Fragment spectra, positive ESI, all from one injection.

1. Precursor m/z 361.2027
361.2010:100 C21H29O5+ precursor
343.1912:54 C21H27O4+ (loss of H2O)
329.1757:36 C20H25O4+ (loss of CH4O)
119.0856:30 C9H11+
213.1277:29 C15H17O+
107.0858:29 C8H11+
283.1663:29
301.1807:28 C19H25O3+ (loss of C2H4O2)
343.2278:27
301.2119:26
Assignment: Likely formula C21H28O5 ([M+H]+, ion C21H29O5+). RT 4.8 min.

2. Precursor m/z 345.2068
251.0342:100
329.1752:75 C20H25O4+ (loss of CH4)
301.1805:47 C19H25O3+ (loss of C2H4O)
329.2122:46
269.1544:42 C18H21O2+ (loss of C3H8O2)
107.0861:38 C8H11+
157.1013:36 C12H13+
95.0861:34 C7H11+
145.1014:33 C11H13+
255.1388:33 C17H19O2+ (loss of C4H10O2)
Assignment: Ion formula probably C21H29O4+. RT 4.9 min.

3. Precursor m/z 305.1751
305.1747:100 C18H25O4+ precursor
287.1026:58
245.1174:57 C15H17O3+ (loss of C3H8O)
273.1128:53
287.1651:53 C18H23O3+ (loss of H2O)
231.1020:44 C14H15O3+ (loss of C4H10O)
203.1070:42 C13H15O2+
227.1071:41 C15H15O2+ (loss of C3H10O2)
245.1540:31 C16H21O2+ (loss of C2H4O2)
227.1422:28
Assignment: Ion formula C18H25O4+; adduct and structure open. RT 4.7 min.
Possible structures for C18H24O4 [M+H]+ (probability): C=C1CCC(C2CC(=O)OC2=O)C(=O)CCC2C1CC2(C)C (0.32) | CC1=CC(=O)C(C)(CCC(=O)O)C2C3CC4CC12CC4(C)O3 (0.09) | CC(C=CC1(O)C(C)=C(C2CC2)C(=O)CC1(C)C)=CC(=O)O (0.08) | CC1C2OC3(C)CC4(C=CC(=O)C(C)(CCC(=O)O)C24)CC13 (0.06) | CC1CCC2C3=C1C(=O)OC3(O)C1(C)CC(=O)CC1CC2C (0.03) | other (0.42)

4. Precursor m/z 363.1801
363.1798:100 C20H27O6+ precursor
345.1699:64 C20H25O5+ (loss of H2O)
285.1493:42 C18H21O3+ (loss of C2H6O3)
345.2065:38
327.1597:37 C20H23O4+ (loss of 2 H2O)
299.1652:35 C19H23O3+ (loss of CH2O2 + H2O)
229.1228:29 C15H17O2+
257.1538:27 C17H21O2+
317.1753:27 C19H25O4+ (loss of CH2O2)
107.0858:27 C8H11+
Assignment: Likely formula C20H26O6 ([M+H]+, ion C20H27O6+). RT 4.3 min.

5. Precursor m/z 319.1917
319.1917:100 C19H27O4+ precursor
301.1815:67 C19H25O3+ (loss of H2O)
301.1447:59
259.1700:44 C17H23O2+ (loss of C2H4O2)
227.1431:44 C16H19O+ (loss of C3H8O3)
119.0859:42 C9H11+
259.1329:42 C16H19O3+ (loss of C3H8O)
227.1071:41
273.1862:40 C18H25O2+ (loss of CH2O2)
159.1170:39 C12H15+
Assignment: Ion formula probably C19H27O4+. RT 4.8 min.

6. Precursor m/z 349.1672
285.1232:100
257.1293:91
349.1653:68 C19H25O6+ precursor
317.1488:44
331.1920:42
331.1551:34 C19H23O5+ (loss of H2O)
313.1815:24
285.1873:21
271.1339:20 C17H19O3+ (loss of C2H6O3)
243.1376:19 C16H19O2+
Assignment: Ion formula probably C19H25O6+. RT 4.3 min.

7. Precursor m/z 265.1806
100.0762:100
265.1815:38 C16H25O3+ precursor
205.1226:22 C13H17O2+ (loss of C3H8O)
147.0806:21 C10H11O+
179.1068:18 C11H15O2+ (loss of C5H10O)
119.0858:17 C9H11+
233.1534:15 C15H21O2+ (loss of CH4O)
247.1695:15 C16H23O2+ (loss of H2O)
145.1012:14 C11H13+
233.1174:14
Assignment: Ion formula C16H25O3+; adduct and structure open. RT 5.0 min.

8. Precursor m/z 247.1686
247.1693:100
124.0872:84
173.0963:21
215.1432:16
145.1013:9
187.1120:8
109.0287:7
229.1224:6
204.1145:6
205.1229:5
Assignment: Ion formula C16H23O2+; adduct and structure open. RT 5.0 min.

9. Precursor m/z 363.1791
363.1791:100 C20H27O6+ precursor
133.1015:36 C10H13+
345.2042:36
331.1546:34 C19H23O5+ (loss of CH4O)
285.1493:33 C18H21O3+ (loss of C2H6O3)
345.1754:33
243.1382:32 C16H19O2+
109.1016:31 C8H13+
119.0858:30 C9H11+
81.0707:28 C6H9+
Assignment: Likely formula C20H26O6 ([M+H]+, ion C20H27O6+). RT 4.7 min.

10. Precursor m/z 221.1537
221.1537:100 C14H21O2+ precursor
203.1798:76
161.0963:71 C11H13O+ (loss of C3H8O)
179.1069:60 C11H15O2+ (loss of C3H6)
119.0859:55 C9H11+
133.1015:54 C10H13+ (loss of C4H8O2)
147.1171:52 C11H15+ (loss of C3H6O2)
161.1327:52 C12H17+ (loss of C2H4O2)
203.1433:51 C14H19O+ (loss of H2O)
105.0704:46 C8H9+
Assignment: Ion formula C14H21O2+; adduct and structure open. RT 4.8 min.

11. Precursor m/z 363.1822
363.1797:100 C20H27O6+ precursor
345.1701:70 C20H25O5+ (loss of H2O)
327.1594:47 C20H23O4+ (loss of 2 H2O)
285.1491:43 C18H21O3+ (loss of C2H6O3)
299.1648:40 C19H23O3+ (loss of CH2O2 + H2O)
317.1752:34 C19H25O4+ (loss of CH2O2)
257.1530:33 C17H21O2+
243.1379:28 C16H19O2+
303.1598:28 C18H23O4+ (loss of C2H4O2)
345.2074:26
Assignment: Likely formula C20H26O6 ([M+H]+, ion C20H27O6+). RT 4.2 min.

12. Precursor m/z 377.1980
377.1957:100 C21H29O6+ precursor
359.1862:72 C21H27O5+ (loss of H2O)
299.1651:39 C19H23O3+ (loss of C2H6O3)
229.1224:38 C15H17O2+
341.1753:38 C21H25O4+ (loss of 2 H2O)
109.0651:34 C7H9O+
133.1015:34 C10H13+
145.1017:34 C11H13+
119.0859:33 C9H11+
107.0859:32 C8H11+
Assignment: Ion formula probably C21H29O6+. RT 4.4 min.

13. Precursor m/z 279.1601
247.1707:100
159.1171:45 C12H15+
145.1013:39 C11H13+
201.1640:30 C15H21+ (loss of CH2O4)
247.1341:23 C15H19O3+ (loss of CH4O)
205.1225:22 C13H17O2+ (loss of C3H6O2)
219.1386:22 C14H19O2+ (loss of C2H4O2)
191.1070:21 C12H15O2+ (loss of C4H8O2)
205.1589:19 C14H21O+ (loss of C2H2O3)
279.1605:19 C16H23O4+ precursor
Assignment: Likely formula C16H22O4 ([M+H]+, ion C16H23O4+). RT 5.0 min.

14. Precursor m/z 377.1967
377.1967:100 C21H29O6+ precursor
359.1866:65 C21H27O5+ (loss of H2O)
145.1015:45 C11H13+
135.0807:43 C9H11O+
313.1808:43 C20H25O3+ (loss of CH2O2 + H2O)
133.1016:39 C10H13+
359.1490:38
161.0966:36 C11H13O+
299.1656:36 C19H23O3+ (loss of C2H6O3)
95.0861:36 C7H11+
Assignment: Likely formula C21H28O6 ([M+H]+, ion C21H29O6+). RT 4.5 min.
Possible structures for C21H28O6 [M+H]+ (probability): picrasin B, COC1=C(C)C2CC(=O)OC3CC4C(C)CC(O)C(=O)C4(C)C(C1=O)C32C (0.30) | COC1=CC(C)C2CC3OC(=O)CC4C(C)=C(O)C(=O)C(C34C)C2(C)C1O (in silico) (0.04) | other (0.66)

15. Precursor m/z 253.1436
235.1699:100
207.1382:89 C13H19O2+ (loss of CH2O2)
253.1440:76 C14H21O4+ precursor
235.1334:73 C14H19O3+ (loss of H2O)
217.1590:67
141.0548:59 C7H9O3+
193.1227:46 C12H17O2+ (loss of C2H4O2)
119.0859:45 C9H11+
199.1485:43
133.1014:42 C10H13+
Assignment: Likely formula C14H20O4 ([M+H]+, ion C14H21O4+). RT 4.5 min.

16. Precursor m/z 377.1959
377.1959:100 C21H29O6+ precursor
93.0704:38 C7H9+
345.1700:37 C20H25O5+ (loss of CH4O)
299.1649:37 C19H23O3+ (loss of C2H6O3)
359.1860:37 C21H27O5+ (loss of H2O)
107.0861:35 C8H11+
359.2180:33
133.1017:33 C10H13+
145.1016:33 C11H13+
105.0706:31 C8H9+
Assignment: Likely formula C21H28O6 ([M+H]+, ion C21H29O6+). Class: Prenol lipids. RT 4.7 min.

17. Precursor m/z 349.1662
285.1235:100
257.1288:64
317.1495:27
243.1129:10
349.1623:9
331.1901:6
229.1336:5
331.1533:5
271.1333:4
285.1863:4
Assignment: Ion formula probably C19H25O6+. Much of the strong signal is not assigned to this ion. RT 4.2 min.

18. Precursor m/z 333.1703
333.1689:100 C19H25O5+ precursor
315.1961:54
315.1595:41 C19H23O4+ (loss of H2O)
273.1491:31 C17H21O3+ (loss of C2H4O2)
255.1388:31 C17H19O2+ (loss of C2H6O3)
287.1648:28 C18H23O3+ (loss of CH2O2)
301.1442:28 C18H21O4+ (loss of CH4O)
157.1013:27 C12H13+
241.1227:25 C16H17O2+ (loss of C3H8O3)
145.1012:24 C11H13+
Assignment: Ion formula C19H25O5+; adduct and structure open. RT 4.5 min.

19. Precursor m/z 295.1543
217.1225:100 C14H17O2+ (loss of C2H6O3)
295.1552:75 C16H23O5+ precursor
263.0929:74
277.1450:71 C16H21O4+ (loss of H2O)
203.1068:71 C13H15O2+ (loss of C3H8O3)
263.1293:70 C15H19O4+ (loss of CH4O)
235.1325:68 C14H19O3+ (loss of C2H4O2)
175.1120:59 C12H15O+
189.1274:53 C13H17O+
235.0967:53 C13H15O4+ (loss of C3H8O)
Assignment: Likely formula C16H22O5 ([M+H]+, ion C16H23O5+). RT 4.4 min.

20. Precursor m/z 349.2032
331.1911:100 C20H27O4+ (loss of H2O)
349.2004:89 C20H29O5+ precursor
303.1961:64 C19H27O3+ (loss of CH2O2)
285.1857:56 C19H25O2+ (loss of CH2O2 + H2O)
313.1799:48 C20H25O3+ (loss of 2 H2O)
119.0859:41 C9H11+
229.1226:39 C15H17O2+
157.1015:39 C12H13+
317.1760:38 C19H25O4+ (loss of CH4O)
107.0862:36 C8H11+
Assignment: Likely formula C20H28O5 ([M+H]+, ion C20H29O5+). This scan alone may not settle the call. RT 4.7 min.

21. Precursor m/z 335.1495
335.1476:100 C18H23O6+ precursor
317.1758:89
317.1386:47 C18H21O5+ (loss of H2O)
271.1695:45
299.1646:44
257.1540:42 C17H21O2+ (loss of CH2O4)
229.1217:41 C15H17O2+
289.1437:39 C17H21O4+ (loss of CH2O2)
257.1174:39 C16H17O3+ (loss of C2H6O3)
161.0963:39 C11H13O+
Assignment: Ion formula C18H23O6+; adduct and structure open. RT 4.2 min.

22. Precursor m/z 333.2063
333.2063:100 C20H29O4+ precursor
301.1445:97
315.1960:70 C20H27O3+ (loss of H2O)
217.0865:39 C13H13O3+
107.0860:38 C8H11+
315.1592:35
273.1825:35
273.1531:33
119.0856:32 C9H11+
287.2007:31 C19H27O2+ (loss of CH2O2)
Assignment: Likely formula C20H28O4 ([M+H]+, ion C20H29O4+). RT 5.0 min.

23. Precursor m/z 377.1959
377.1950:100 C21H29O6+ precursor
299.1649:53 C19H23O3+ (loss of C2H6O3)
359.1860:51 C21H27O5+ (loss of H2O)
359.2212:49
81.0706:39 C6H9+
133.1013:39 C10H13+
145.1019:37 C11H13+
95.0860:37 C7H11+
93.0707:37 C7H9+
159.1169:36 C12H15+
Assignment: Likely formula C21H28O6 ([M+H]+, ion C21H29O6+). RT 4.9 min.

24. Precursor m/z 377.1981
377.1965:100 C21H29O6+ precursor
359.1856:74 C21H27O5+ (loss of H2O)
119.0859:53 C9H11+
313.1804:47 C20H25O3+ (loss of CH2O2 + H2O)
299.1648:45 C19H23O3+ (loss of C2H6O3)
93.0705:42 C7H9+
341.1757:42 C21H25O4+ (loss of 2 H2O)
109.0653:39 C7H9O+
107.0862:37 C8H11+
157.1011:35 C12H13+
Assignment: Ion formula probably C21H29O6+. RT 4.3 min.

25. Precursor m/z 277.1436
277.1437:100 C16H21O4+ precursor
217.0853:53
217.1220:53 C14H17O2+ (loss of C2H4O2)
259.1336:49 C16H19O3+ (loss of H2O)
231.1380:42 C15H19O2+ (loss of CH2O2)
157.1015:34 C12H13+
259.0971:32
231.1022:31 C14H15O3+ (loss of C2H6O)
171.1173:30 C13H15+
199.1122:29 C14H15O+ (loss of C2H6O3)
Assignment: Ion formula C16H21O4+; adduct and structure open. RT 4.5 min.

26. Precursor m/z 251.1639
233.1539:100 C15H21O2+ (loss of H2O)
191.1434:81 C13H19O+ (loss of C2H4O2)
219.1381:70 C14H19O2+ (loss of CH4O)
151.1120:66 C10H15O+
251.1649:65 C15H23O3+ precursor
145.1014:41 C11H13+
191.1071:41 C12H15O2+ (loss of C3H8O)
205.1590:40 C14H21O+ (loss of CH2O2)
173.1327:38 C13H17+ (loss of C2H6O3)
133.1014:30 C10H13+
Assignment: Ion formula C15H23O3+; adduct and structure open. This scan alone may not settle the call. RT 4.9 min.

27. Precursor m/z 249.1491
249.1491:100 C15H21O3+ precursor
231.1386:69 C15H19O2+ (loss of H2O)
231.1022:52
203.1434:51 C14H19O+ (loss of CH2O2)
203.1071:44 C13H15O2+ (loss of C2H6O)
189.1277:43 C13H17O+ (loss of C2H4O2)
159.1171:41 C12H15+ (loss of C3H6O3)
189.0912:40 C12H13O2+ (loss of C3H8O)
161.0963:38 C11H13O+ (loss of C4H8O2)
119.0860:24 C9H11+
Assignment: Likely formula C15H20O3 ([M+H]+, ion C15H21O3+). Class: Prenol lipids. RT 4.4 min.

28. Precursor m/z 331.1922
331.1901:100 C20H27O4+ precursor
313.1800:37 C20H25O3+ (loss of H2O)
285.1855:27 C19H25O2+ (loss of CH2O2)
299.1651:22 C19H23O3+ (loss of CH4O)
271.1696:20 C18H23O2+ (loss of C2H4O2)
81.0706:20 C6H9+
267.1752:19 C19H23O+ (loss of CH2O2 + H2O)
313.1447:19
119.0858:18 C9H11+
107.0861:18 C8H11+
Assignment: Ion formula probably C20H27O4+. RT 5.0 min.

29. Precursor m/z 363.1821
363.1798:100 C20H27O6+ precursor
345.1701:61 C20H25O5+ (loss of H2O)
285.1491:44 C18H21O3+ (loss of C2H6O3)
345.2069:38
101.0602:36 C5H9O2+
299.1644:35 C19H23O3+ (loss of CH2O2 + H2O)
331.1550:32 C19H23O5+ (loss of CH4O)
317.1749:30 C19H25O4+ (loss of CH2O2)
327.1593:30 C20H23O4+ (loss of 2 H2O)
135.0807:27 C9H11O+
Assignment: Likely formula C20H26O6 ([M+H]+, ion C20H27O6+). RT 4.4 min.

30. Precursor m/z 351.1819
351.1794:100 C19H27O6+ precursor
273.1490:72 C17H21O3+ (loss of C2H6O3)
333.1704:68 C19H25O5+ (loss of H2O)
287.1650:56 C18H23O3+ (loss of CH2O2 + H2O)
145.1013:54 C11H13+
119.0860:51 C9H11+
107.0860:47 C8H11+
231.1021:45 C14H15O3+
255.1382:44 C17H19O2+ (loss of C2H8O4)
315.1957:44
Assignment: Likely formula C19H26O6 ([M+H]+, ion C19H27O6+). RT 4.4 min.

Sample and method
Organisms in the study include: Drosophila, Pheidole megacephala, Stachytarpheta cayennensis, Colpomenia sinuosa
Instrument: Q Exactive
Preparation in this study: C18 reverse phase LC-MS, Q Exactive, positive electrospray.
Latitude and longitude as deposited: 21.64 N, 158.06 W
Extract: methanol (100%)
Method: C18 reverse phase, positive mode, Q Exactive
Material: seawater dissolved organic matter
Data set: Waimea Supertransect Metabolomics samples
